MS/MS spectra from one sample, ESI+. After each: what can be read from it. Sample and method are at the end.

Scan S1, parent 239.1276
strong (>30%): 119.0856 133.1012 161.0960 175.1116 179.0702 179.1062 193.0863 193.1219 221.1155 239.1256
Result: Mass differences fit CH2O2 to 193.1219, C2H6O to 193.0863, C2H4O2 to 179.1062, CH2O2 + H2O to 175.1116. Small ions: 133.1012 C10H13+, 119.0856 C9H11+. Observed at 273 s.

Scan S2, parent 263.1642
strong (>30%): 121.0649 [C8H9O+] 147.0805 [C10H11O+]
medium (5-30%): 81.0700 [C6H9+] 119.0856 [C9H11+] 161.0961 [C11H13O+] 171.0806 176.1074 217.1207 227.1431 [C16H19O+ loss of 2 H2O] 231.1133
Result: Ion C16H23O3+, likely [M+H]+ of C16H22O3; structure open. Observed at 264 s.

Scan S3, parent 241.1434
strong (>30%): 95.0856 [C7H11+] 113.0961 [C7H13O+] 121.1012 [C9H13+] 205.1225 [C13H17O2+ loss of 2 H2O] 223.0855 223.1323 [C13H19O3+ loss of H2O]
medium (5-30%): 107.0855 [C8H11+] 135.0805 [C9H11O+] 177.1273 [C12H17O+ loss of CH2O2 + H2O] 195.1007 [C11H15O3+ loss of C2H6O]
Result: Ion C13H21O4+, likely [M+H]+ of C13H20O4; structure open. Observed at 256 s.

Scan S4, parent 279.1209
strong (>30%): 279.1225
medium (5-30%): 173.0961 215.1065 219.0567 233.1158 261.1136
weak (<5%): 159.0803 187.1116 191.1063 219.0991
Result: Mass differences fit CH2O2 to 233.1158, C2H4O2 to 219.0991. Observed at 272 s.

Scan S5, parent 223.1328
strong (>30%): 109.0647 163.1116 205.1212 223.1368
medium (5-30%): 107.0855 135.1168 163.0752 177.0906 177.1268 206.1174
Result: Mass differences fit CH2O2 to 177.1268, C2H6O to 177.0906, C2H4O2 to 163.1116. Small ions: 163.1116 C11H15O+, 135.1168 C10H15+, 109.0647 C7H9O+, 107.0855 C8H11+. Observed at 266 s.

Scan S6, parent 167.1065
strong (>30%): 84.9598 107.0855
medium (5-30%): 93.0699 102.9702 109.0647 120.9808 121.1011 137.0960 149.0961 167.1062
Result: Ion C10H15O2+, likely [M+H]+ of C10H14O2; structure open. Much of the strong signal is not assigned to this ion. Observed at 272 s.

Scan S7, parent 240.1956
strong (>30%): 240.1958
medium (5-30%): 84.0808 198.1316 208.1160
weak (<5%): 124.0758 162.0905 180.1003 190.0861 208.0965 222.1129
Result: Best ion formula, uncertain: C14H26NO2+. Observed at 267 s.

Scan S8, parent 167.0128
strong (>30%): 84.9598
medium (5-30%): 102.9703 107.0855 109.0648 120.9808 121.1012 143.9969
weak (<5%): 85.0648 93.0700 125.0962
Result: Likely inorganic or metal-containing ion. Observed at 254 s.

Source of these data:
Instrument: Q Exactive
Run type: pooled QC
Method: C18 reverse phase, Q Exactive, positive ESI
Project: Lab ETNP 2017 and 2018
